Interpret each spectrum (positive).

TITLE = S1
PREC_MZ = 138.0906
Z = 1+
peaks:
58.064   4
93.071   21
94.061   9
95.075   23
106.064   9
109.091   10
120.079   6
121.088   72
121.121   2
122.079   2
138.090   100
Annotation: Likely formula C8H11NO ([M+H]+, ion C8H12NO+).
Structure candidates, most likely first: 2,4,6-Trimethylpyridine 1-oxide, Cc1cc(C)[n+]([O-])c(C)c1 as [M+H]+, p=25%; 1-hydroxy-2,4,5-trimethylpyridin-1-ium, Cc1cc(C)[n+](O)cc1C as [M]+, p=13%; 1-hydroxy-2,3,6-trimethylpyridin-1-ium, Cc1ccc(C)[n+](O)c1C as [M]+, p=9%; 1-hydroxy-2,3,4-trimethylpyridin-1-ium, Cc1cc[n+](O)c(C)c1C as [M]+, p=7%; 2,3,5-trimethyl-1-oxidopyridin-1-ium, Cc1cc(C)c(C)[n+]([O-])c1 as [M+H]+, p=4%; none of these, p=42%

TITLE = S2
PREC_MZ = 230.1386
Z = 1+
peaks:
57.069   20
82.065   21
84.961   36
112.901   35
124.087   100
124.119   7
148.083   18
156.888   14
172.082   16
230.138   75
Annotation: Ion formula probably C12H16N5+. This spectrum alone may not be enough to confirm it.

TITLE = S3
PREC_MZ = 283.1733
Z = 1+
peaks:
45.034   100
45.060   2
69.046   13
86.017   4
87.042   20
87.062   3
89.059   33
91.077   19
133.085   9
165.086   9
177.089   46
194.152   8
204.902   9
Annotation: Ion formula probably C12H27O7+. This spectrum alone may not be enough to confirm it.
Structure candidates for C12H26O7 [M+H]+, most likely first: Hexaethylene glycol, OCCOCCOCCOCCOCCOCCO, p=47%; none of these, p=53%

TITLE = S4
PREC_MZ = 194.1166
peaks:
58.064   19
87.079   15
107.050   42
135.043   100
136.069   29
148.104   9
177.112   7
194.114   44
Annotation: Fragments: 135.043 C8H7O2+, 107.050 C7H7O+, 58.064 C3H8N+. [M]+ of C11H16NO2; best candidate, uncertain: (4-carboxyphenyl)methyl-trimethylazanium, C[N+](C)(C)Cc1ccc(C(=O)O)cc1.
Structure candidates for C11H16NO2 [M]+, most likely first: (4-carboxyphenyl)methyl-trimethylazanium, C[N+](C)(C)Cc1ccc(C(=O)O)cc1, p=54%; (3-carboxyphenyl)methyl-trimethylazanium, C[N+](C)(C)Cc1cccc(C(=O)O)c1, p=6%; none of these, p=40%

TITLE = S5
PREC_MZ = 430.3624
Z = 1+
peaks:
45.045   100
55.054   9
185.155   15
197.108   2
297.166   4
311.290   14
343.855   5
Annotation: Formula candidates: C23H48N3O4+ (score 0.53, explains 81%). The first would be C23H47N3O4 as [M+H]+. Under C23H48N3O4+: main product ions: 185.155 C11H21O2+, 55.054 C4H7+.

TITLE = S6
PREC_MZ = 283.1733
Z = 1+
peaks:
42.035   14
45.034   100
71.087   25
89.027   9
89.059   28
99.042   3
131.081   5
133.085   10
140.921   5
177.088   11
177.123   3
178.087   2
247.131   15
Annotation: Low-mass fragments fit 89.059 C4H9O2+, 71.087 C5H11+, 45.034 C2H5O+. Commonly read as 89.059 (polyethylene glycol unit), though other structures fit.

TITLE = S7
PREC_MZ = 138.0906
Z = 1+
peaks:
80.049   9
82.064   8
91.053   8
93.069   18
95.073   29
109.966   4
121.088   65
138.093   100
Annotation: Likely formula C8H11NO ([M+H]+, ion C8H12NO+).
Structure candidates, most likely first: 2,4,6-Trimethylpyridine 1-oxide, Cc1cc(C)[n+]([O-])c(C)c1 as [M+H]+, p=25%; 1-hydroxy-2,4,5-trimethylpyridin-1-ium, Cc1cc(C)[n+](O)cc1C as [M]+, p=13%; 1-hydroxy-2,3,6-trimethylpyridin-1-ium, Cc1ccc(C)[n+](O)c1C as [M]+, p=9%; 1-hydroxy-2,3,4-trimethylpyridin-1-ium, Cc1cc[n+](O)c(C)c1C as [M]+, p=7%; 2,3,5-trimethyl-1-oxidopyridin-1-ium, Cc1cc(C)c(C)[n+]([O-])c1 as [M+H]+, p=4%; none of these, p=42%

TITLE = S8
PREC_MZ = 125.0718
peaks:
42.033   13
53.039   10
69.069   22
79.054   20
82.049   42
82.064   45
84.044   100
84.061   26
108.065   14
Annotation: Low-mass fragments fit 79.054 C6H7+, 69.069 C5H9+, 42.033 C2H4N+.

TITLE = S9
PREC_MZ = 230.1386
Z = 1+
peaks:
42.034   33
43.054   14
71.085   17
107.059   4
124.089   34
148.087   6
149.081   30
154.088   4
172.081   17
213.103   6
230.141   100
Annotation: Ion formula probably C12H16N5+. This scan alone may not settle the call.

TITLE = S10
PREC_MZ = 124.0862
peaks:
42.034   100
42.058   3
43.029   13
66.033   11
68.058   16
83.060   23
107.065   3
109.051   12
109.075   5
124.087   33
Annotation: Fragment formulas: 83.060 C4H7N2+, 66.033 C4H4N+, 42.034 C2H4N+. Likely formula C6H9N3 ([M+H]+, ion C6H10N3+).
Structure candidates for C6H9N3 [M+H]+, most likely first: 2,4,6-trimethyl-1,3,5-triazine, Cc1nc(C)nc(C)n1, p=31%; none of these, p=69%

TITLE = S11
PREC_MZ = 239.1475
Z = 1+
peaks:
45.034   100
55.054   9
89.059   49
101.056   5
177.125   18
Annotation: Likely pentaethylene glycol, OCCOCCOCCOCCOCCO (C10H22O6, [M+H]+). Class: Organooxygen compounds.
Structure candidates for C10H22O6 [M+H]+, most likely first: pentaethylene glycol, OCCOCCOCCOCCOCCO, p=80%; none of these, p=20%

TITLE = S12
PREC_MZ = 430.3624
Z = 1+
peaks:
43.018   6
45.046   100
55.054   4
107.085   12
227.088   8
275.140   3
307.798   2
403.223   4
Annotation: Formula candidates: C23H48N3O4+ (score 0.50, explains 81%). The first would be C23H47N3O4 as [M+H]+. Low-mass fragments fit 43.018 C2H3O+.

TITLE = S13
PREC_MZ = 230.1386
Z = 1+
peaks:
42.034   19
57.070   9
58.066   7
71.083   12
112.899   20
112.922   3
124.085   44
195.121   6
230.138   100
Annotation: Low-mass fragments fit 58.066 C3H8N+, 57.070 C4H9+, 42.034 C2H4N+.

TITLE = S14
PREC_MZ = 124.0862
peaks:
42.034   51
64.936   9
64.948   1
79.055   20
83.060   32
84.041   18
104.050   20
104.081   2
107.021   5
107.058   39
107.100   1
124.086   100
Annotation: Low-mass fragments fit 79.055 C6H7+, 42.034 C2H4N+.

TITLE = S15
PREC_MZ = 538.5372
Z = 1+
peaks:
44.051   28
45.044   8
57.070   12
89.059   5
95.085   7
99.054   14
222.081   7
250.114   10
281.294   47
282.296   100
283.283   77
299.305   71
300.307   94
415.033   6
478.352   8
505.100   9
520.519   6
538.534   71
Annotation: Low-mass fragments fit 89.059 C4H9O2+, 57.070 C4H9+.

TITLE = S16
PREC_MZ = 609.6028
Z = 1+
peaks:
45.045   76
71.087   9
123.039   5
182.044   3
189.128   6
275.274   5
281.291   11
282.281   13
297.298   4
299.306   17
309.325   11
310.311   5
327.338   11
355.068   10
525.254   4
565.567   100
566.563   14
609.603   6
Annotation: Formula candidates: C42H77N2+ (score 0.19, explains 45%).

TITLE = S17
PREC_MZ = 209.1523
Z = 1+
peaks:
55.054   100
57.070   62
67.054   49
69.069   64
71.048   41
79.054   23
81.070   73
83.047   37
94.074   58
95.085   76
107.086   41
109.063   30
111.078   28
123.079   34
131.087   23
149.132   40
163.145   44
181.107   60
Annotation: Assigned ions: 95.085 C7H11+, 81.070 C6H9+, 69.069 C5H9+, 55.054 C4H7+. Likely formula C13H20O2 ([M+H]+, ion C13H21O2+).

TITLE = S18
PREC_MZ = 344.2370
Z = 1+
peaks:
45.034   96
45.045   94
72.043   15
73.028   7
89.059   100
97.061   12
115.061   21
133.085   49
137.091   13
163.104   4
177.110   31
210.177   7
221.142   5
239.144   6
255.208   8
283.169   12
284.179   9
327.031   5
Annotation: Low-mass fragments fit 89.059 C4H9O2+, 72.043 C3H6NO+, 45.034 C2H5O+. Commonly read as 89.059 (polyethylene glycol unit), though other structures fit.

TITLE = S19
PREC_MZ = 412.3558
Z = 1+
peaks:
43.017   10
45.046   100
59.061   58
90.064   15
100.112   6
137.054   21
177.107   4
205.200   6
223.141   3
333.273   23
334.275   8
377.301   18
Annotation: Low-mass fragments fit 100.112 C6H14N+, 59.061 C2H7N2+, 43.017 C2H3O+.

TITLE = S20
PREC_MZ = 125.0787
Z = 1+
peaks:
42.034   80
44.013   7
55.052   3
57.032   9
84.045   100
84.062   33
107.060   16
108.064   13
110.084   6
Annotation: Low-mass fragments fit 42.034 C2H4N+.

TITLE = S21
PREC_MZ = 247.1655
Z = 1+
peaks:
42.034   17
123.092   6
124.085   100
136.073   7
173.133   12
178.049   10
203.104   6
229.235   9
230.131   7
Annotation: The ion at 124.085 would be the monomer if this is a proton-bound dimer. Low-mass fragments fit 42.034 C2H4N+.

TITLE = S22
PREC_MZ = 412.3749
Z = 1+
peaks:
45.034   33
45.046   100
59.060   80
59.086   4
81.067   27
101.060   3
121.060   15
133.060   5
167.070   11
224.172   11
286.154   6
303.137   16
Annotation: Low-mass fragments fit 59.060 C2H7N2+, 45.034 C2H5O+.

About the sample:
Organism: Homo sapiens
Mass spectrometer: 6545 Q-TOF LC/MS
Study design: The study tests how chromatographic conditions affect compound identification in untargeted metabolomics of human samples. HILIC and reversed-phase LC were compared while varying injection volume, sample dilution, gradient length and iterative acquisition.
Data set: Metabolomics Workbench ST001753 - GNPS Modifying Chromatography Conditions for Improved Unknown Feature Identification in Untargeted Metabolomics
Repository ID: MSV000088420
